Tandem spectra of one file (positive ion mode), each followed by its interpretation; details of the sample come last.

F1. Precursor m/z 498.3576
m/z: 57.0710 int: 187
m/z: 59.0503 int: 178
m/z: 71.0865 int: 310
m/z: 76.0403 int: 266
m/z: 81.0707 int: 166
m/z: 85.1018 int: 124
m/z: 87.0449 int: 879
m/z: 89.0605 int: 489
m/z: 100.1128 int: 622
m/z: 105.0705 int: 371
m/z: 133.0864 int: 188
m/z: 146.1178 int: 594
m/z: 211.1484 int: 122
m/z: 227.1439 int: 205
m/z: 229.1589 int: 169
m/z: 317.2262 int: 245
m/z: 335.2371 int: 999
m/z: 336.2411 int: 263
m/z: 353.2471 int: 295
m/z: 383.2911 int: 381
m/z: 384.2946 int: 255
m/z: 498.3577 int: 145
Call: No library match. Formula: undetermined. By mass alone: 133.0864 C6H13O3+, 105.0705 C8H9+, 100.1128 C6H14N+, 89.0605 C4H9O2+, 87.0449 C4H7O2+, 85.1018 C6H13+, 81.0707 C6H9+, 76.0403 C2H6NO2+, 71.0865 C5H11+. Commonly read as 133.0864 (polyethylene glycol unit), 89.0605 (polyethylene glycol unit), though other structures fit. It comes off at 941 s.

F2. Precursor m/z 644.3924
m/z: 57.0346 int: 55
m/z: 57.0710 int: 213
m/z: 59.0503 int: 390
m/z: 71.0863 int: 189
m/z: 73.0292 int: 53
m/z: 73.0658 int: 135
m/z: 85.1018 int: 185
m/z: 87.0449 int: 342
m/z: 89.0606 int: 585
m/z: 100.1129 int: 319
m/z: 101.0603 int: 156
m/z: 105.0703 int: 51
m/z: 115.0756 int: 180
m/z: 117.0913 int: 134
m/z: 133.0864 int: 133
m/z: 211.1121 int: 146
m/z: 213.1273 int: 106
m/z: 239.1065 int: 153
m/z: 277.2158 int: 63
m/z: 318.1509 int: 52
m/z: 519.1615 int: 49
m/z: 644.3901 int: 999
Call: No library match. Formula: undetermined. By mass alone: 133.0864 C6H13O3+, 117.0913 C6H13O2+, 105.0703 C8H9+, 101.0603 C5H9O2+, 100.1129 C6H14N+, 89.0606 C4H9O2+, 87.0449 C4H7O2+, 85.1018 C6H13+, 73.0658 C4H9O+, 73.0292 C3H5O2+, 71.0863 C5H11+. Commonly read as 133.0864 (polyethylene glycol unit), 89.0606 (polyethylene glycol unit), though other structures fit. It comes off at 941 s.

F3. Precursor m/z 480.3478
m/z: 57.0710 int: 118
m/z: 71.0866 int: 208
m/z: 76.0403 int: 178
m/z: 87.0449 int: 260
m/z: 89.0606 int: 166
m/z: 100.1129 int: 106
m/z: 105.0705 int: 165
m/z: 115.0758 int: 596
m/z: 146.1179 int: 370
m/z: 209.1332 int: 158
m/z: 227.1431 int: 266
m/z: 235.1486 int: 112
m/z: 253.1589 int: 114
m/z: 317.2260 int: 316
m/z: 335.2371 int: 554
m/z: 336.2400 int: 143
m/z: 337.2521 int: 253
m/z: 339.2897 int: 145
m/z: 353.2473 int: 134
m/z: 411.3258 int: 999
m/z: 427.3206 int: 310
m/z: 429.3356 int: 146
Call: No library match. Formula candidates: C31H46NO3+ 0.74. Top candidate: [M+H]+ of C31H45NO3. Assuming C31H46NO3+: fragment formulas: 427.3206 C28H43O3+, 411.3258 C28H43O2+, 353.2473 C24H33O2+, 339.2897 C21H39O3+, 335.2371 C24H31O+, 253.1589 C18H21O+, 235.1486 C18H19+, 227.1431 C16H19O+, 209.1332 C16H17+, 146.1179 C7H16NO2+, 115.0758 C6H11O2+, 105.0705 C8H9+, 100.1129 C6H14N+, 87.0449 C4H7O2+, 76.0403 C2H6NO2+, 71.0866 C5H11+, 57.0710 C4H9+. It comes off at 942 s.

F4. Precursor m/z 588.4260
m/z: 71.0866 int: 91 ion: C5H11+
m/z: 76.0403 int: 266 ion: C2H6NO2+
m/z: 87.0448 int: 109 ion: C4H7O2+
m/z: 89.0606 int: 220
m/z: 95.0861 int: 57 ion: C7H11+
m/z: 105.0703 int: 51 ion: C8H9+
m/z: 114.0554 int: 51 ion: C5H8NO2+
m/z: 133.0863 int: 136
m/z: 146.1178 int: 480 ion: C7H16NO2+
m/z: 209.1333 int: 120 ion: C16H17+
m/z: 227.1434 int: 207 ion: C16H19O+
m/z: 228.1598 int: 46 ion: C12H22NO3+
m/z: 235.1476 int: 73
m/z: 253.1593 int: 105 ion: C18H21O+
m/z: 317.2269 int: 372 ion: C24H29+
m/z: 318.2309 int: 93
m/z: 335.2371 int: 999
m/z: 336.2400 int: 298
m/z: 353.2470 int: 153
m/z: 410.2675 int: 55
m/z: 480.3469 int: 155 ion: C28H48O6+•
m/z: 498.3575 int: 125 ion: C31H48NO4+
Call: Ion formula probably C35H58NO6+. Another ion of the same compound would help confirm this. It comes off at 944 s.

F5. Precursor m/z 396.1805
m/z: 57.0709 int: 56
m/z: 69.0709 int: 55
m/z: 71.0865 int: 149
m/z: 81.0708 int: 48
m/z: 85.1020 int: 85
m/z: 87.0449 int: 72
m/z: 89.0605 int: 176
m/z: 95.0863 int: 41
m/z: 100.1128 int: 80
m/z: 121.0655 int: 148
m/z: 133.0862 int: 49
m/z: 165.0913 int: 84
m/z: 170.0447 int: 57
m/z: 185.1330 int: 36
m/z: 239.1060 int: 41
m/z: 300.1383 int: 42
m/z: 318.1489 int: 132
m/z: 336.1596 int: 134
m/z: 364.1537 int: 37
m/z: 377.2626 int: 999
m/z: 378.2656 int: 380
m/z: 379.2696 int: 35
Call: Ion formula probably C23H26NO5+. The call may need more than this one scan. Some main peaks are unassigned, so the spectrum may be mixed. It comes off at 944 s.

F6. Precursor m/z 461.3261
m/z: 73.0658 int: 38
m/z: 89.0605 int: 64
m/z: 133.0863 int: 31
m/z: 145.1012 int: 63 ion: C11H13+
m/z: 147.1170 int: 190 ion: C11H15+
m/z: 161.1324 int: 38
m/z: 165.1277 int: 74 ion: C11H17O+
m/z: 307.2422 int: 98
m/z: 325.2528 int: 999 ion: C23H33O+
m/z: 326.2561 int: 253
m/z: 327.2599 int: 33
m/z: 335.2370 int: 140
m/z: 336.2407 int: 38
m/z: 353.2476 int: 331
m/z: 354.2510 int: 89
m/z: 371.2580 int: 570 ion: C24H35O3+
m/z: 372.2617 int: 168
m/z: 443.2459 int: 84
Call: Ion C28H45O5+, likely [M+H]+ of C28H44O5; structure open. It comes off at 945 s.

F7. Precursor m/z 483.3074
m/z: 71.0865 int: 37 ion: C5H11+
m/z: 89.0606 int: 47
m/z: 100.1127 int: 36
m/z: 101.0604 int: 49 ion: C5H9O2+
m/z: 115.0759 int: 105 ion: C6H11O2+
m/z: 213.1637 int: 33 ion: C16H21+
m/z: 227.1439 int: 36 ion: C16H19O+
m/z: 229.1592 int: 38 ion: C16H21O+
m/z: 245.1537 int: 52 ion: C16H21O2+
m/z: 319.2420 int: 69
m/z: 336.2403 int: 79
m/z: 337.2520 int: 167 ion: C22H34NaO+
m/z: 338.2558 int: 64
m/z: 354.2512 int: 83
m/z: 355.2616 int: 94 ion: C22H36NaO2+
m/z: 410.3140 int: 44
m/z: 411.3255 int: 609
m/z: 412.3288 int: 236
m/z: 428.3244 int: 282
m/z: 429.3306 int: 179
m/z: 430.3344 int: 36
m/z: 483.3081 int: 999 ion: precursor
Call: Ion C28H44NaO5+, likely [M+Na]+ of C28H44O5; structure open. Another ion of the same compound would help confirm this. It comes off at 945 s.

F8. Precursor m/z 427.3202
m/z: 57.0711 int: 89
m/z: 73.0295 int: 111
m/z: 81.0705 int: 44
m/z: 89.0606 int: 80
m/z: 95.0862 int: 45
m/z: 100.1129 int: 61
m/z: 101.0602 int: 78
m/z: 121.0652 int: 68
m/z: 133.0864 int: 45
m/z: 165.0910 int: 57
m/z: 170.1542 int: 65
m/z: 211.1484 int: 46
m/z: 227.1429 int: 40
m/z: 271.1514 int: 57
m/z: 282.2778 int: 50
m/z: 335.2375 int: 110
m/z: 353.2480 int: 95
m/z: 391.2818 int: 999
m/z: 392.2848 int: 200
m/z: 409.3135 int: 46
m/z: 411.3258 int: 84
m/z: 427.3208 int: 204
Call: Ion formula probably C28H43O3+. A better scan would help confirm this. Some main peaks are unassigned, so the spectrum may be mixed. It comes off at 947 s.

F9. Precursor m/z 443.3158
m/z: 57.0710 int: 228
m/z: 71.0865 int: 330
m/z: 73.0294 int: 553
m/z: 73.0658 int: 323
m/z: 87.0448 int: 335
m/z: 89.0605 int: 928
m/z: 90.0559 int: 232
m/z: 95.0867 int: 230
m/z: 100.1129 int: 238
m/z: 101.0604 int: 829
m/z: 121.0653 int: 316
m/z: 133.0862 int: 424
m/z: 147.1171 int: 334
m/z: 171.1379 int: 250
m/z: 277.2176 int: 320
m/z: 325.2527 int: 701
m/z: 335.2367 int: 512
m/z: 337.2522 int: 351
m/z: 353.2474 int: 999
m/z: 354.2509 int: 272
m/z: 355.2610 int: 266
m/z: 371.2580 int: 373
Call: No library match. Formula: undetermined. By mass alone: 147.1171 C11H15+, 121.0653 C8H9O+, 101.0604 C5H9O2+, 100.1129 C6H14N+, 90.0559 C3H8NO2+, 89.0605 C4H9O2+, 87.0448 C4H7O2+, 73.0658 C4H9O+, 73.0294 C3H5O2+, 71.0865 C5H11+. Commonly read as 89.0605 (polyethylene glycol unit), though other structures fit. It comes off at 948 s.

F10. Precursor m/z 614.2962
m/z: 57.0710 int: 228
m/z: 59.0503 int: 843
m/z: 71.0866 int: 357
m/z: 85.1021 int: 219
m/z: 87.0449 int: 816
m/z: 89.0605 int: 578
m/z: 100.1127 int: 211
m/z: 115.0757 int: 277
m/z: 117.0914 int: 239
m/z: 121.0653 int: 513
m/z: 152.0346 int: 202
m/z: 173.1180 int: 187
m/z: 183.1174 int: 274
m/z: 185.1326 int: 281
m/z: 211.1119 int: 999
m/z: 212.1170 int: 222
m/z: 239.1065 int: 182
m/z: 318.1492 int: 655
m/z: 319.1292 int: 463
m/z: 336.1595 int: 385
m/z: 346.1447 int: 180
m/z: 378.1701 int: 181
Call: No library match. Formula: undetermined. By mass alone: 173.1180 C9H17O3+, 121.0653 C8H9O+, 117.0914 C6H13O2+, 115.0757 C6H11O2+, 100.1127 C6H14N+, 89.0605 C4H9O2+, 87.0449 C4H7O2+, 85.1021 C6H13+. Commonly read as 89.0605 (polyethylene glycol unit), though other structures fit. It comes off at 949 s.

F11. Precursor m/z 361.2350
m/z: 57.0710 int: 265 ion: C4H9+
m/z: 67.0553 int: 232 ion: C5H7+
m/z: 69.0709 int: 146 ion: C5H9+
m/z: 81.0708 int: 415 ion: C6H9+
m/z: 83.0110 int: 300 ion: C2H4NaO2+
m/z: 87.0450 int: 272 ion: C4H7O2+
m/z: 89.0605 int: 144
m/z: 95.0863 int: 457 ion: C7H11+
m/z: 97.1017 int: 132 ion: C7H13+
m/z: 105.0702 int: 269 ion: C8H9+
m/z: 109.1016 int: 251 ion: C8H13+
m/z: 119.0861 int: 235 ion: C9H11+
m/z: 123.1174 int: 137 ion: C9H15+
m/z: 129.0186 int: 81 ion: C5H5O4+
m/z: 135.1175 int: 129 ion: C10H15+
m/z: 137.1328 int: 170 ion: C10H17+
m/z: 148.0970 int: 143
m/z: 149.0235 int: 296
m/z: 279.2319 int: 169 ion: C18H31O2+
m/z: 299.2773 int: 534
m/z: 301.2142 int: 999 ion: C18H30NaO2+
m/z: 302.2174 int: 208
Call: Ion C20H34NaO4+, likely [M+Na]+ of C20H34O4; structure open. It comes off at 949 s.

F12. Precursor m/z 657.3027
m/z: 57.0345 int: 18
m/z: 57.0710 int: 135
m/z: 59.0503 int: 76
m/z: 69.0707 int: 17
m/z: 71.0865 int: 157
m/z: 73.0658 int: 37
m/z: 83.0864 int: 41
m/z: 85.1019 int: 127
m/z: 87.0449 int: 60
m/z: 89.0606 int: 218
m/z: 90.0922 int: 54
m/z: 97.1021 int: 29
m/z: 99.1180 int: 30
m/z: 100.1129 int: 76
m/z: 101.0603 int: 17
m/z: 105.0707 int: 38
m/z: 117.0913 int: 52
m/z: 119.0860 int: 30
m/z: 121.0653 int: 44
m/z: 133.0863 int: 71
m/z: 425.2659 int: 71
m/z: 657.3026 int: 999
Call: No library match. Formula: undetermined. By mass alone: 133.0863 C6H13O3+, 121.0653 C8H9O+, 119.0860 C9H11+, 117.0913 C6H13O2+, 105.0707 C8H9+, 101.0603 C5H9O2+, 100.1129 C6H14N+, 97.1021 C7H13+, 90.0922 C4H12NO+, 89.0606 C4H9O2+, 87.0449 C4H7O2+, 85.1019 C6H13+, 83.0864 C6H11+, 73.0658 C4H9O+, 71.0865 C5H11+, 69.0707 C5H9+. Commonly read as 133.0863 (polyethylene glycol unit), 89.0606 (polyethylene glycol unit), though other structures fit. It comes off at 950 s.

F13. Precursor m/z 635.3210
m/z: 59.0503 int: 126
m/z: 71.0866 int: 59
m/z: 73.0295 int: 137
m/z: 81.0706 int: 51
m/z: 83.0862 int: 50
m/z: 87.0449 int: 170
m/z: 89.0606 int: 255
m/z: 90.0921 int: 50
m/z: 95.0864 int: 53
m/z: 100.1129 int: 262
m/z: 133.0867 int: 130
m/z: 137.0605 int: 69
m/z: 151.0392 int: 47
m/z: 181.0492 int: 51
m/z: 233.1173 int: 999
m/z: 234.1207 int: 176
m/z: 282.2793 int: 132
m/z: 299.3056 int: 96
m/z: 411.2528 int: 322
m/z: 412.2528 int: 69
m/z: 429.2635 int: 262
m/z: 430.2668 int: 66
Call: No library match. Formula: undetermined. By mass alone: 133.0867 C6H13O3+, 100.1129 C6H14N+, 95.0864 C7H11+, 90.0921 C4H12NO+, 89.0606 C4H9O2+, 87.0449 C4H7O2+, 83.0862 C6H11+, 81.0706 C6H9+. Commonly read as 89.0606 (polyethylene glycol unit), though other structures fit. It comes off at 950 s.

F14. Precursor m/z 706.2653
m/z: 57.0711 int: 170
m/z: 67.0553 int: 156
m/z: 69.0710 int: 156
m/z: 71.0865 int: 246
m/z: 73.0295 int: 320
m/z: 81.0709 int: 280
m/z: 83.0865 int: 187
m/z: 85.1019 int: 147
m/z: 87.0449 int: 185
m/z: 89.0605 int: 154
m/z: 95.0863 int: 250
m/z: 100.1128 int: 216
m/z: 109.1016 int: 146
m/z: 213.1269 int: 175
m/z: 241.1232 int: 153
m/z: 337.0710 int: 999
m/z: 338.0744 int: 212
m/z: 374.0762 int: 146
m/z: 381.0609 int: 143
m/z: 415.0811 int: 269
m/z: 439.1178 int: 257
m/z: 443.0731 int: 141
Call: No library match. Formula: undetermined. By mass alone: 109.1016 C8H13+, 100.1128 C6H14N+, 95.0863 C7H11+, 89.0605 C4H9O2+, 87.0449 C4H7O2+, 85.1019 C6H13+, 83.0865 C6H11+, 81.0709 C6H9+, 71.0865 C5H11+. Commonly read as 89.0605 (polyethylene glycol unit), though other structures fit. It comes off at 952 s.

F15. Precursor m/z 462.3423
m/z: 57.0710 int: 521 ion: C4H9+
m/z: 69.0709 int: 529 ion: C5H9+
m/z: 71.0865 int: 832 ion: C5H11+
m/z: 81.0344 int: 707 ion: C5H5O+
m/z: 81.0708 int: 821 ion: C6H9+
m/z: 83.0864 int: 632 ion: C6H11+
m/z: 85.0293 int: 579 ion: C4H5O2+
m/z: 86.0971 int: 503
m/z: 89.0606 int: 857
m/z: 95.0864 int: 775 ion: C7H11+
m/z: 97.1019 int: 671 ion: C7H13+
m/z: 109.0289 int: 589 ion: C6H5O2+
m/z: 109.1019 int: 592 ion: C8H13+
m/z: 115.0758 int: 537 ion: C6H11O2+
m/z: 121.1015 int: 579 ion: C9H13+
m/z: 127.0394 int: 738 ion: C6H7O3+
m/z: 185.0788 int: 724
m/z: 265.2525 int: 944 ion: C18H33O+
m/z: 325.2527 int: 999
m/z: 353.2475 int: 527
m/z: 371.2591 int: 553
m/z: 409.2947 int: 939 ion: C24H41O5+
Call: Composition C24H48NO7+; not identified further. It comes off at 955 s.

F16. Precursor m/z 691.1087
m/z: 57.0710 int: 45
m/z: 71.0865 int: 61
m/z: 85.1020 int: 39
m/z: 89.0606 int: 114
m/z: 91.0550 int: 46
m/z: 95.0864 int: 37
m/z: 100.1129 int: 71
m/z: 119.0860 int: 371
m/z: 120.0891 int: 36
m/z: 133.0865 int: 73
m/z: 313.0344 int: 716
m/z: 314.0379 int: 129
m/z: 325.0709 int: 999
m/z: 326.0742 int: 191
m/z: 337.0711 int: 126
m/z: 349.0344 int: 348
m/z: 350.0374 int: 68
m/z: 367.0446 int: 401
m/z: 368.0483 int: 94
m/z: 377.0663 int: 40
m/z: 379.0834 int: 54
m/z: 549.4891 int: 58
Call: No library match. Formula candidates: C37H23O14+ 0.34. By mass alone: 133.0865 C6H13O3+, 119.0860 C9H11+, 100.1129 C6H14N+, 89.0606 C4H9O2+, 71.0865 C5H11+. It comes off at 956 s.

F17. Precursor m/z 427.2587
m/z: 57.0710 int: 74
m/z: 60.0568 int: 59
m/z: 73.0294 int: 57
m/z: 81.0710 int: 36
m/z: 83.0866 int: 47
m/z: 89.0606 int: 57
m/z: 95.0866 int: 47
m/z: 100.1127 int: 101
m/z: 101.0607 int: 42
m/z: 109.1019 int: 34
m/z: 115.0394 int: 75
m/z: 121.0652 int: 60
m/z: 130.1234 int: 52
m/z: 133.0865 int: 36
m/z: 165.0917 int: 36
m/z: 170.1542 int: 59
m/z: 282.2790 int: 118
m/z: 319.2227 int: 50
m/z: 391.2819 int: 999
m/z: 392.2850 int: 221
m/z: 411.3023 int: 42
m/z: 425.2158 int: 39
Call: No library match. Formula: undetermined. By mass alone: 130.1234 C7H16NO+, 121.0652 C8H9O+, 115.0394 C5H7O3+, 100.1127 C6H14N+, 89.0606 C4H9O2+, 73.0294 C3H5O2+. It comes off at 956 s.

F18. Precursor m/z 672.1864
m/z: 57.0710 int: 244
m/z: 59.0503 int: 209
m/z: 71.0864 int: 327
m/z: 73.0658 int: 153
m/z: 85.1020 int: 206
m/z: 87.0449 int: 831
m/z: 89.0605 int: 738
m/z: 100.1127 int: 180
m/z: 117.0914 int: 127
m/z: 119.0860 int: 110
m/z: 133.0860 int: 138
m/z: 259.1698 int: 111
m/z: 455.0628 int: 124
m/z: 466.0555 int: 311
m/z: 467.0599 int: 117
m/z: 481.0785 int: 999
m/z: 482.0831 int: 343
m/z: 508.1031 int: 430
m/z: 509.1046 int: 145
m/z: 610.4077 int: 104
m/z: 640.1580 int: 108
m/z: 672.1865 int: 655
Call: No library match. Formula: undetermined. By mass alone: 119.0860 C9H11+, 117.0914 C6H13O2+, 100.1127 C6H14N+, 89.0605 C4H9O2+, 87.0449 C4H7O2+, 85.1020 C6H13+, 73.0658 C4H9O+, 71.0864 C5H11+. Commonly read as 89.0605 (polyethylene glycol unit), though other structures fit. It comes off at 956 s.

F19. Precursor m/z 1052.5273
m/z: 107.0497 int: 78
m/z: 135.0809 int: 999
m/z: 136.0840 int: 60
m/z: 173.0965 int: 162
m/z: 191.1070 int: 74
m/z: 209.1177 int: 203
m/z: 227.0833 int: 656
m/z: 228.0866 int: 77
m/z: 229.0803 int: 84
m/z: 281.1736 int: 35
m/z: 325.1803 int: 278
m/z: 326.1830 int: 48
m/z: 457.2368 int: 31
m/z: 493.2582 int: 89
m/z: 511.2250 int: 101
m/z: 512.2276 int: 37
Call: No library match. Formula: undetermined. By mass alone: 135.0809 C9H11O+, 107.0497 C7H7O+. It comes off at 957 s.

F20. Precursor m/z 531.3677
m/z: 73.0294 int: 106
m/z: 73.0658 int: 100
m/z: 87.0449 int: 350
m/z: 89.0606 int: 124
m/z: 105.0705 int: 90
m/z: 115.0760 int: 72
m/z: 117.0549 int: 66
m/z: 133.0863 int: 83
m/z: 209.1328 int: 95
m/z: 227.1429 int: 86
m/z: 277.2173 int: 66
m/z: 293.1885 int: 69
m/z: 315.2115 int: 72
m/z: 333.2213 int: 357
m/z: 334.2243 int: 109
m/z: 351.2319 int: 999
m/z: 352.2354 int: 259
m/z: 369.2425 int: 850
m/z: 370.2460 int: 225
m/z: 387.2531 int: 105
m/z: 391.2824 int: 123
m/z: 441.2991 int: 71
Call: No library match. Formula: undetermined. By mass alone: 133.0863 C6H13O3+, 117.0549 C5H9O3+, 115.0760 C6H11O2+, 105.0705 C8H9+, 89.0606 C4H9O2+, 87.0449 C4H7O2+, 73.0658 C4H9O+, 73.0294 C3H5O2+. It comes off at 958 s.

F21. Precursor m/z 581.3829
m/z: 57.0710 int: 115 ion: C4H9+
m/z: 59.0503 int: 45 ion: C3H7O+
m/z: 71.0866 int: 151 ion: C5H11+
m/z: 73.0657 int: 84 ion: C4H9O+
m/z: 85.1020 int: 111 ion: C6H13+
m/z: 87.0449 int: 52 ion: C4H7O2+
m/z: 89.0605 int: 348
m/z: 100.1129 int: 48
m/z: 115.0757 int: 226 ion: C6H11O2+
m/z: 121.0652 int: 999 ion: C8H9O+
m/z: 122.0686 int: 87
m/z: 249.1087 int: 46
m/z: 282.2794 int: 100
m/z: 335.2368 int: 144 ion: C24H31O+
m/z: 337.2528 int: 66 ion: C24H33O+
m/z: 353.2478 int: 224 ion: C24H33O2+
m/z: 371.2599 int: 52 ion: C24H35O3+
m/z: 425.3050 int: 145 ion: C28H41O3+
m/z: 443.3164 int: 114 ion: C28H43O4+
m/z: 469.3276 int: 55
m/z: 473.3057 int: 49
m/z: 529.3890 int: 46
Call: Ion formula probably C36H53O6+. It comes off at 960 s.

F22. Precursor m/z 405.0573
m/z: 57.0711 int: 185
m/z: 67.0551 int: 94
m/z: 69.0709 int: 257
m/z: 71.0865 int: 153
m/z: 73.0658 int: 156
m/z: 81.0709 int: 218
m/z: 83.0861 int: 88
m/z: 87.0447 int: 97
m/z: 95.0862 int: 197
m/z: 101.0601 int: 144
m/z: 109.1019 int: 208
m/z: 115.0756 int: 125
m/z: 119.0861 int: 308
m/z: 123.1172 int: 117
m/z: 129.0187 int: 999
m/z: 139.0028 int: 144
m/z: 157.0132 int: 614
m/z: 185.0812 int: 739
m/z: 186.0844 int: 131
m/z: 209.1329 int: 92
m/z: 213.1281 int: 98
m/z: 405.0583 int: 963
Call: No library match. Formula candidates: C15H18O11P+ 0.24; C18H17N2O5S2+ 0.20. By mass alone: 123.1172 C9H15+, 119.0861 C9H11+, 109.1019 C8H13+, 101.0601 C5H9O2+, 95.0862 C7H11+, 87.0447 C4H7O2+, 83.0861 C6H11+, 81.0709 C6H9+, 73.0658 C4H9O+, 71.0865 C5H11+, 69.0709 C5H9+, 67.0551 C5H7+. It comes off at 961 s.

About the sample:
Sample origin: Fusarium fujikuroi
Instrument: Q Exactive
Study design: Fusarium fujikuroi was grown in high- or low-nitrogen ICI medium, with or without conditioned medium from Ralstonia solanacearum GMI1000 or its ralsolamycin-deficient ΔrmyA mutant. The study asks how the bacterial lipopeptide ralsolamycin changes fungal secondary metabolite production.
Sample: treatment: conditioned medium of R. solanacearum ΔrmyA mutant (no ralsolamycin); medium: low-nitrogen ICI medium (6 mM NH4NO3); material: culture extract
Title: Fusarium
